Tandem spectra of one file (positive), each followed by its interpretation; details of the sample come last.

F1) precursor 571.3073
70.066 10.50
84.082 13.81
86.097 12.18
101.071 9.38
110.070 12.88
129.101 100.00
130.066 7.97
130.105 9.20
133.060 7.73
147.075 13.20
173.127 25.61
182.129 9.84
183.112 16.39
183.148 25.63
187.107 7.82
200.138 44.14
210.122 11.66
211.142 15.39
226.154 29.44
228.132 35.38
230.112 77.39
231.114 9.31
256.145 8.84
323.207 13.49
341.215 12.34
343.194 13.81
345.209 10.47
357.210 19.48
C25H43N6O9+; most likely C25H42N6O9 as [M+H]+. No structure assigned. A better scan would help confirm this. RT = 179 s.
Peak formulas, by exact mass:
70.066 C4H8N+
86.097 C5H12N+
101.071 C4H9N2O+
110.070 C5H8N3+
129.101 C6H13N2O+
133.060 C4H9N2O3+
182.129 C9H16N3O+
183.112 C9H15N2O2+
183.148 C10H19N2O+
187.107 C8H15N2O3+
211.142 C9H17N5O+•
226.154 C11H20N3O2+
228.132 C8H16N6O2+•
256.145 C15H18N3O+

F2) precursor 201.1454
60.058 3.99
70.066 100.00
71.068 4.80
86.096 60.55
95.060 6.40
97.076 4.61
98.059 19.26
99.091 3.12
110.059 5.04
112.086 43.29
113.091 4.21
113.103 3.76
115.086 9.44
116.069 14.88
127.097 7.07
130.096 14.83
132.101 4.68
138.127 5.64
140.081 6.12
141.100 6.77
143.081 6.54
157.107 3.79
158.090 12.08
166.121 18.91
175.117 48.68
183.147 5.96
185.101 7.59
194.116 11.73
Small ions: 143.081 C6H11N2O2+. No confident formula. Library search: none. RT = 184 s

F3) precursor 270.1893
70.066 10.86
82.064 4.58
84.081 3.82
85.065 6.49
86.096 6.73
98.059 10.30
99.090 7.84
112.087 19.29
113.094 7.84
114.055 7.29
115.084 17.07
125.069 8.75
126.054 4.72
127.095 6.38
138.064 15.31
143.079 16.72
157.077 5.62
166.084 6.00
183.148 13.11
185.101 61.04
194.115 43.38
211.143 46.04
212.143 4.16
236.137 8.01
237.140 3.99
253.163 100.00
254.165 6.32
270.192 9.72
Losses from the precursor: NH3 to 253.163. Small ions: 86.096 C5H12N+. No confident formula. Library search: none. RT = 187 s

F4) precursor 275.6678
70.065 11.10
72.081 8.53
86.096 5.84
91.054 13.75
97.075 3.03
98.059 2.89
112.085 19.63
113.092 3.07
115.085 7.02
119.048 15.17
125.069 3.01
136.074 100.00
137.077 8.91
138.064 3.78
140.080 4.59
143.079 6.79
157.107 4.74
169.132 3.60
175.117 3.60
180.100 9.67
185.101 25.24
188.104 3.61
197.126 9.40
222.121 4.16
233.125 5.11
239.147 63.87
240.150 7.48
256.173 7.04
Small ions: 72.081 C4H10N+, 70.065 C4H8N+. No confident formula. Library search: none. RT = 187 s

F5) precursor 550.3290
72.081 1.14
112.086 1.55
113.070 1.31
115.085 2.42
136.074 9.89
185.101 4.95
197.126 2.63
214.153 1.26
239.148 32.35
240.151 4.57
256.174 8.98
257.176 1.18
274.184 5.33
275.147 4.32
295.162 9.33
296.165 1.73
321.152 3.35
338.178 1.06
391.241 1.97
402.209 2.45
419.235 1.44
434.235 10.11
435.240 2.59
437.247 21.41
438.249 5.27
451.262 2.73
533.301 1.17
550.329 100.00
No confident formula. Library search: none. RT = 187 s

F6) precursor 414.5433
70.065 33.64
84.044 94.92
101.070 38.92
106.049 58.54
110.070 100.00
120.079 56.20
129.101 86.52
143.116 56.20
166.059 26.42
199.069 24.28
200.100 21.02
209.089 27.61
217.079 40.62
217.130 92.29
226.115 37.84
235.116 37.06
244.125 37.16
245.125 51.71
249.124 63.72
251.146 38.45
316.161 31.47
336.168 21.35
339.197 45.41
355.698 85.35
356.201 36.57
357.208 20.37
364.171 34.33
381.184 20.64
Small ions: 101.070 C4H9N2O+, 84.044 C4H6NO+, 70.065 C4H8N+. No confident formula. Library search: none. RT = 189 s

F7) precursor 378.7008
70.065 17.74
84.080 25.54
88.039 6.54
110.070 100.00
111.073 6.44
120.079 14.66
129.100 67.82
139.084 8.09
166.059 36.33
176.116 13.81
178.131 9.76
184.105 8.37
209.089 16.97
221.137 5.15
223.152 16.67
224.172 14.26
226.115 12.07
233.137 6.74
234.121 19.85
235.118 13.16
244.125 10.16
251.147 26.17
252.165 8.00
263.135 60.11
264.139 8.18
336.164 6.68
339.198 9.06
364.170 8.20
Small ions: 88.039 C3H6NO2+, 84.080 C5H10N+, 70.065 C4H8N+. No confident formula. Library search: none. RT = 190 s

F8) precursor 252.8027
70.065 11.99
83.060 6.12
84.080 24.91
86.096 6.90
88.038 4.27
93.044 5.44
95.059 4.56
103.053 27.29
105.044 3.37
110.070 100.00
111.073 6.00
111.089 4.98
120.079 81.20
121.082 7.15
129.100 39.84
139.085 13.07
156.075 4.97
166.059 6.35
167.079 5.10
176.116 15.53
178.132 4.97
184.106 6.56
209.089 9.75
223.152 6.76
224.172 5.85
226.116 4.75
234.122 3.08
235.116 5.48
No confident formula. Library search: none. RT = 191 s

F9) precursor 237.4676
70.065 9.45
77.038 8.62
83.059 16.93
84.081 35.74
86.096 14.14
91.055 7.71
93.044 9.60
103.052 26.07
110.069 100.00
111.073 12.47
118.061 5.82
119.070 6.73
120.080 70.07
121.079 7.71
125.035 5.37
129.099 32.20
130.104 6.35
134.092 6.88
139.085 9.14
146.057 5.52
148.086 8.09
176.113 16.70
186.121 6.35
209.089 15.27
No confident formula. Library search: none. RT = 192 s

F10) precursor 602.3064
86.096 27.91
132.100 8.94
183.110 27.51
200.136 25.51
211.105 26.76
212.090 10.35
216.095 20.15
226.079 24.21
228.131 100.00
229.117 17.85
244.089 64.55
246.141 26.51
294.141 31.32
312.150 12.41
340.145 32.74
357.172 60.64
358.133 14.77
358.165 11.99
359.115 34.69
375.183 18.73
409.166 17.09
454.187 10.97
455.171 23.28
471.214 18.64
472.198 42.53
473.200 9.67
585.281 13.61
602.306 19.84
Losses from the precursor: NH3 to 585.281. Small ions: 86.096 C5H12N+. No confident formula. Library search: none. RT = 193 s

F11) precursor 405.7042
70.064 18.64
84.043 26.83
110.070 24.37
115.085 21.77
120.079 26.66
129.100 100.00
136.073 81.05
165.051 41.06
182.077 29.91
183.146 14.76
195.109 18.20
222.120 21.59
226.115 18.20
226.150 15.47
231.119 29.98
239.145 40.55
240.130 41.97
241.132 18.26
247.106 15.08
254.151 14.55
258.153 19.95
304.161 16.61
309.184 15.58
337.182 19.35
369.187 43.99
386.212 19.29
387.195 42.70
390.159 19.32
Small ions: 70.064 C4H8N+. No confident formula. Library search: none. RT = 198 s

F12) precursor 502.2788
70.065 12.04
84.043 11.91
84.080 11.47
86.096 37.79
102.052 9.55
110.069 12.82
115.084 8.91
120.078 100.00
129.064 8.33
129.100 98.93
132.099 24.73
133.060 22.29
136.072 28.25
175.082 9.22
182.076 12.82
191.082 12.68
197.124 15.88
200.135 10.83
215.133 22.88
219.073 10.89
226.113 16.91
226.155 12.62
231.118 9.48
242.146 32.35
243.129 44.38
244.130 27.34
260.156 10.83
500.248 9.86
Small ions: 86.096 C5H12N+, 84.080 C5H10N+, 70.065 C4H8N+. No confident formula. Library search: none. RT = 199 s

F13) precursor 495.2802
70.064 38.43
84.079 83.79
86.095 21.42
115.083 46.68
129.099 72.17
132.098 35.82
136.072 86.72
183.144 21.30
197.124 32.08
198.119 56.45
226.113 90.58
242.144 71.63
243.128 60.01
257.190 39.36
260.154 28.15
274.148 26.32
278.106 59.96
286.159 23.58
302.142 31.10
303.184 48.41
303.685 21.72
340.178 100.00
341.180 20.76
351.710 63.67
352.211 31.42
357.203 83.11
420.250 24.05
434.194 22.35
Small ions: 70.064 C4H8N+. No confident formula. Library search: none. RT = 204 s

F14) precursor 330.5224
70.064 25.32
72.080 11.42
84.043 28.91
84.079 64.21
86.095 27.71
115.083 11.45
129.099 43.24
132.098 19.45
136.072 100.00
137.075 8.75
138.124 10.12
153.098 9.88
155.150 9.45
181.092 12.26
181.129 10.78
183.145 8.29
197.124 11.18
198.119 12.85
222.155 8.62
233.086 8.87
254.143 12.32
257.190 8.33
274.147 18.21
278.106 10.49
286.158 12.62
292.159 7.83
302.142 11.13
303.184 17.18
Small ions: 72.080 C4H10N+, 70.064 C4H8N+. No confident formula. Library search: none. RT = 205 s

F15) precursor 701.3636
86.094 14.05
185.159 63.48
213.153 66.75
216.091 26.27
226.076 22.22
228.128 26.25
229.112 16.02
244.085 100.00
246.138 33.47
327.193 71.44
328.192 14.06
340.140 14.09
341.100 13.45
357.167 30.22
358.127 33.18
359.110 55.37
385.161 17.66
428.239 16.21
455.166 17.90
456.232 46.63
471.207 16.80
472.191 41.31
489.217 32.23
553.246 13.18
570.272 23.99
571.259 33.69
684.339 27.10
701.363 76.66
Losses from the precursor: NH3 to 684.339. No confident formula. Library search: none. RT = 209 s

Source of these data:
Source given for the study: food metagenome
Instrument: maXis
Sample metadata: extract: ethanol-water (19:1); setting: solid material, frozen; method: C18 reverse phase UHPLC, ESI positive, Bruker maXis impact HD; material: Cheese_sheep_soft
Dataset: GFOP - Food - Beverage - Data set 1
